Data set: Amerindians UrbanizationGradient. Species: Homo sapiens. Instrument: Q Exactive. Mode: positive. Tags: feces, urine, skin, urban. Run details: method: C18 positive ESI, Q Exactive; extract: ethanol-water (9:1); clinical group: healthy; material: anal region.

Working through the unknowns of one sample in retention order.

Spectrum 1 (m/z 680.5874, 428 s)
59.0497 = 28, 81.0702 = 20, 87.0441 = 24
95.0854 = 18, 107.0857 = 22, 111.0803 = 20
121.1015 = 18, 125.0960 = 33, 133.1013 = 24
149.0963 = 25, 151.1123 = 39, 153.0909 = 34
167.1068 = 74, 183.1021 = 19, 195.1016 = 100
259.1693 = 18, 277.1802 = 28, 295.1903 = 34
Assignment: Low-mass fragments fit 151.1123 C10H15O+, 149.0963 C10H13O+, 107.0857 C8H11+, 95.0854 C7H11+, 87.0441 C4H7O2+, 81.0702 C6H9+, 59.0497 C3H7O+.

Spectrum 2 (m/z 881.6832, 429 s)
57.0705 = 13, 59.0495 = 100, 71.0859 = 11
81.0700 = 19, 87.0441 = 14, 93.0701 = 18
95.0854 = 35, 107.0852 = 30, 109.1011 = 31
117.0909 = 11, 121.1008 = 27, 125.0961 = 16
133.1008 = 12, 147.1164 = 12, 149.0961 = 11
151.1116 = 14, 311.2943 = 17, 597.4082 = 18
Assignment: Low-mass fragments fit 149.0961 C10H13O+, 147.1164 C11H15+, 117.0909 C6H13O2+, 109.1011 C8H13+, 107.0852 C8H11+, 95.0854 C7H11+, 93.0701 C7H9+, 87.0441 C4H7O2+, 81.0700 C6H9+, 71.0859 C5H11+, 59.0495 C3H7O+, 57.0705 C4H9+.

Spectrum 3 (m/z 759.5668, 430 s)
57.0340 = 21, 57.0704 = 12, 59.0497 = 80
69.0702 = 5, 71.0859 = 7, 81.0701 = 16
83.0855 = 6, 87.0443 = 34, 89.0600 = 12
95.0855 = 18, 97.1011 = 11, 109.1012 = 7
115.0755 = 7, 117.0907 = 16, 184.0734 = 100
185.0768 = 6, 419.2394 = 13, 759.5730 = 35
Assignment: Low-mass fragments fit 115.0755 C6H11O2+, 109.1012 C8H13+, 97.1011 C7H13+, 95.0855 C7H11+, 89.0600 C4H9O2+, 87.0443 C4H7O2+, 83.0855 C6H11+, 81.0701 C6H9+, 71.0859 C5H11+, 69.0702 C5H9+, 59.0497 C3H7O+, 57.0704 C4H9+, 57.0340 C3H5O+.

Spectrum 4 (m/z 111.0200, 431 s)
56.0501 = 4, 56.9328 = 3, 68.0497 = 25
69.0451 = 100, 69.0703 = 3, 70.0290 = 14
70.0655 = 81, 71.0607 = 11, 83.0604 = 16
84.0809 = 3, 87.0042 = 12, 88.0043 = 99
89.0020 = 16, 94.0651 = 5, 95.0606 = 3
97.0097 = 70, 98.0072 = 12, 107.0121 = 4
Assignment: Unassigned.

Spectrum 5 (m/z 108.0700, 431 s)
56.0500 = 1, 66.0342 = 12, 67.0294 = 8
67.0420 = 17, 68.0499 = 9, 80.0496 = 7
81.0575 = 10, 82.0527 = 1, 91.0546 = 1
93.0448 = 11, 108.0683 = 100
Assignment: Low-mass fragments fit 93.0448 C5H5N2+, 80.0496 C5H6N+, 68.0499 C4H6N+, 67.0294 C3H3N2+, 66.0342 C4H4N+.

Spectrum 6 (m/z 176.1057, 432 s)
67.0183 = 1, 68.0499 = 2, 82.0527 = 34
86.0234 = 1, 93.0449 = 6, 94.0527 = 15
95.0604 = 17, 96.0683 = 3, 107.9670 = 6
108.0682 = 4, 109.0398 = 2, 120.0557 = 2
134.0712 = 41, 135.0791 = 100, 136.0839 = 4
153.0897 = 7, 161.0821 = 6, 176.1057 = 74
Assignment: Low-mass fragments fit 134.0712 C7H8N3+.

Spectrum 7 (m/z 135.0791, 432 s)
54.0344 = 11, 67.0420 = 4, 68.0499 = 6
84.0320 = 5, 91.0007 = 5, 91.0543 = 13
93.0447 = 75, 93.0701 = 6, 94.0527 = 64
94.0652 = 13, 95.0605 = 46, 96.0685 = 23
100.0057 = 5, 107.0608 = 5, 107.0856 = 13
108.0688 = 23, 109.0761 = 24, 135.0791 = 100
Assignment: Neutral losses: HCN to 108.0688. Low-mass fragments fit 107.0856 C8H11+, 107.0608 C6H7N2+, 95.0605 C5H7N2+, 94.0652 C6H8N+, 93.0701 C7H9+, 93.0447 C5H5N2+, 91.0543 C7H7+, 68.0499 C4H6N+.

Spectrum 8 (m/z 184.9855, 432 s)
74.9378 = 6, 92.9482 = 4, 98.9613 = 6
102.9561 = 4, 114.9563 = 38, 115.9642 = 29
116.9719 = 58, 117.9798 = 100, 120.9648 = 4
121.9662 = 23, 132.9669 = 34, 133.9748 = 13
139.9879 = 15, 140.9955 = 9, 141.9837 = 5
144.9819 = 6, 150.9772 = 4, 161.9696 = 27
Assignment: Reads as inorganic or metal-containing ion. Confidence 0.80.

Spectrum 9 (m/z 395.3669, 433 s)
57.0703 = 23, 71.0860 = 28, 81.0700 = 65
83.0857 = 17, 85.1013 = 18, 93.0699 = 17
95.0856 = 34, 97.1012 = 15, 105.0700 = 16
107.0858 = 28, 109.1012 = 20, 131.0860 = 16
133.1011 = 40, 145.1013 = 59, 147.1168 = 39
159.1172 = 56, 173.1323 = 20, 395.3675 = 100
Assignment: Likely formula C29H50O2 ([M+H-2H2O]+, ion C29H47+). Likely class: Steroids and steroid derivatives. Confidence 0.86.
Peak assignments: 57.0703 C4H9+; 71.0860 C5H11+; 81.0700 C6H9+; 83.0857 C6H11+; 85.1013 C6H13+; 93.0699 C7H9+; 95.0856 C7H11+; 97.1012 C7H13+; 105.0700 C8H9+; 107.0858 C8H11+; 109.1012 C8H13+; 131.0860 C10H11+; 145.1013 C11H13+; 147.1168 C11H15+; 159.1172 C12H15+; 173.1323 C13H17+; 395.3675 C29H47+ (precursor)

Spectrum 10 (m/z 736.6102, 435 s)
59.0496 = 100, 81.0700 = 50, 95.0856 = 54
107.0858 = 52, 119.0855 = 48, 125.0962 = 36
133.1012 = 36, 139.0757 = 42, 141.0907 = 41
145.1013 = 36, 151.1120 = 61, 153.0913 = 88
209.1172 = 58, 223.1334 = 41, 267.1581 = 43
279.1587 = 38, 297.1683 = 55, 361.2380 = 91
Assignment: Formula candidates: C44H82NO7+ 0.58. The first would be C44H81NO7 as [M+H]+. Assuming C44H82NO7+: fragment formulas: 361.2380 C22H33O4+, 279.1587 C16H23O4+, 267.1581 C15H23O4+, 223.1334 C13H19O3+, 209.1172 C12H17O3+, 153.0913 C9H13O2+, 151.1120 C10H15O+, 145.1013 C11H13+, 141.0907 C8H13O2+, 139.0757 C8H11O2+, 119.0855 C9H11+, 107.0858 C8H11+, 95.0856 C7H11+, 81.0700 C6H9+, 59.0496 C3H7O+.

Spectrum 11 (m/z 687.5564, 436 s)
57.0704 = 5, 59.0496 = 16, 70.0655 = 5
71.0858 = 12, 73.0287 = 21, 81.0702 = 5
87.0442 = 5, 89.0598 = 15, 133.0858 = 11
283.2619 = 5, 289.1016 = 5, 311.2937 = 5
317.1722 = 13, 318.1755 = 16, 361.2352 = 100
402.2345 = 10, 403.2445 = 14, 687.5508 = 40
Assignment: Low-mass fragments fit 89.0598 C4H9O2+, 87.0442 C4H7O2+, 73.0287 C3H5O2+, 71.0858 C5H11+, 59.0496 C3H7O+, 57.0704 C4H9+.

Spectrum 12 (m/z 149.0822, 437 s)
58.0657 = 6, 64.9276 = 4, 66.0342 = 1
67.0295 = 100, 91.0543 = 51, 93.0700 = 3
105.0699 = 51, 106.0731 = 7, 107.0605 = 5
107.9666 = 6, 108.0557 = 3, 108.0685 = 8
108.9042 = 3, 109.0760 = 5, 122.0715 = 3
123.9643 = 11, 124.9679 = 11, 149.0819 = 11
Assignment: Likely formula C7H8N4 ([M+H]+, ion C7H9N4+).

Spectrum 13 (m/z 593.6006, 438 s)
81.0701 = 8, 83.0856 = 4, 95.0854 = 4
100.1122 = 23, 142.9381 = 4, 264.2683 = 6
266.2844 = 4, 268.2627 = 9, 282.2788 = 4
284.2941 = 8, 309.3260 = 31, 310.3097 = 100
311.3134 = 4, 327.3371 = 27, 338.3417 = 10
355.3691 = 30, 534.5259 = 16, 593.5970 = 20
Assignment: Tentative composition C38H77N2O2+. This scan alone may not settle the call. Confidence 0.72.
Peak assignments: 81.0701 C6H9+; 83.0856 C6H11+; 95.0854 C7H11+; 100.1122 C6H14N+; 264.2683 C18H34N+; 266.2844 C18H36N+; 268.2627 C17H34NO+; 282.2788 C18H36NO+; 284.2941 C18H38NO+; 309.3260 C20H41N2+; 310.3097 C20H40NO+; 327.3371 C20H43N2O+; 338.3417 C22H44NO+; 355.3691 C22H47N2O+; 534.5259 C35H68NO2+ (loss of C3H9N); 593.5970 C38H77N2O2+ (precursor)
Candidates for C38H76N2O2 [M+H]+, with the chance of each: CCCCCCCCCCCCCCCCCC(=O)NCCNC(=O)CCCCCCCCCCCCCCCCC (0.45); N-(2-aminoethyl)-N-octadecanoyloctadecanamide, CCCCCCCCCCCCCCCCCC(=O)N(CCN)C(=O)CCCCCCCCCCCCCCCCC (0.03); other (0.52)

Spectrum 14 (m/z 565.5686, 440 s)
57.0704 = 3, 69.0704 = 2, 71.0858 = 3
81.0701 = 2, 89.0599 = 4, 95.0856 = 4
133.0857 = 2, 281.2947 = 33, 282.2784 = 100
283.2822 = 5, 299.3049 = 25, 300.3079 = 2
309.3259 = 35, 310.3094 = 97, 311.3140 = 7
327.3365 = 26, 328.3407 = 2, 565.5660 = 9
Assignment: [M+H]+ of C36H72N2O2; probably N-[2-(hexadecanoylamino)ethyl]octadecanamide, CCCCCCCCCCCCCCCCCC(=O)NCCNC(=O)CCCCCCCCCCCCCCC or a near isomer. Likely class: Fatty Acyls. Confidence 0.73.
Peak assignments: 281.2947 C18H37N2+; 282.2784 C18H36NO+; 299.3049 C18H39N2O+; 309.3259 C20H41N2+; 310.3094 C20H40NO+; 327.3365 C20H43N2O+; 565.5660 C36H73N2O2+ (precursor)
Candidates for C36H72N2O2 [M+H]+, with the chance of each: N-[2-(hexadecanoylamino)ethyl]octadecanamide, CCCCCCCCCCCCCCCCCC(=O)NCCNC(=O)CCCCCCCCCCCCCCC (0.73); other (0.27)

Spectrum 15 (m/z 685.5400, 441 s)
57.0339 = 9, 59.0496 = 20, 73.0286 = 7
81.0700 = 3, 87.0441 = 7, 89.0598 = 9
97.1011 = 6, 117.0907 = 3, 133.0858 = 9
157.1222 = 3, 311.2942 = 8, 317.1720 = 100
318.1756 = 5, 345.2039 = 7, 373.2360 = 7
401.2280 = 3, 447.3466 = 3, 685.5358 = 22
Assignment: Low-mass fragments fit 97.1011 C7H13+, 89.0598 C4H9O2+, 87.0441 C4H7O2+, 73.0286 C3H5O2+, 59.0496 C3H7O+, 57.0339 C3H5O+.
